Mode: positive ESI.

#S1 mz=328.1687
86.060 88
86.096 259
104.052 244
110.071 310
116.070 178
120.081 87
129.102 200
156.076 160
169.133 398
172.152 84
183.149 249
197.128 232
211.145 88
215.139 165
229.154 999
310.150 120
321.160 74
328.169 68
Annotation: Fragments with one fitting formula: 169.133 C9H17N2O+, 156.076 C6H10N3O2+, 129.102 C6H13N2O+, 120.081 C8H10N+, 116.070 C5H10NO2+, 110.071 C5H8N3+, 86.096 C5H12N+, 86.060 C4H8NO+. Tentative formulas, best first: C15H26N3O3S+ (86% of fragment height). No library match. Elutes at 109 s.

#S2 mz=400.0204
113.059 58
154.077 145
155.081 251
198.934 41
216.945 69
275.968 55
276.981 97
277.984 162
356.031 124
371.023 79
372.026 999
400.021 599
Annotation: Mass differences fit CO to 372.026, CO2 to 356.031. No formula scored well. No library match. Elutes at 223 s.

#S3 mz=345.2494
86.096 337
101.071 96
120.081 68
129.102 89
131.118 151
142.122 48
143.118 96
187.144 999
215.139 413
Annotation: Ion formula probably C16H33N4O4+. Confidence 0.62. Elutes at 108 s.
Peak formulas, by exact mass: 215.139: C10H19N2O3+; 187.144: C9H19N2O2+; 143.118: C7H15N2O+; 142.122: C8H16NO+; 131.118: C6H15N2O+; 129.102: C6H13N2O+; 120.081: C8H10N+; 101.071: C4H9N2O+; 86.096: C5H12N+

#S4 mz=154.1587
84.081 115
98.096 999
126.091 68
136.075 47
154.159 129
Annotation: Likely formula C10H19N ([M+H]+, ion C10H20N+). Confidence 0.76. Elutes at 46 s.
Peak formulas, by exact mass: 154.159: C10H20N+ precursor; 98.096: C6H12N+ (loss of C4H8); 84.081: C5H10N+ (loss of C5H10)

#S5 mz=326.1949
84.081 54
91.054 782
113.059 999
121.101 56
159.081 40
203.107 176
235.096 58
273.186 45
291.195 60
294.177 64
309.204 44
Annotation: Likely formula C17H24O5 ([M+NH4]+, ion C17H28NO5+). Confidence 0.89. Elutes at 264 s.
Peak formulas, by exact mass: 159.081: C11H11O+; 121.101: C9H13+; 113.059: C6H9O2+; 91.054: C7H7+

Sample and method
Organism: Homo sapiens
MS platform: Q Exactive
Clinical group: no disease reported
Extract: methanol-water (1:1)
Method: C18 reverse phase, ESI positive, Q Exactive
Material: tooth powder
Data set: phase2 1000 teeth
Accession: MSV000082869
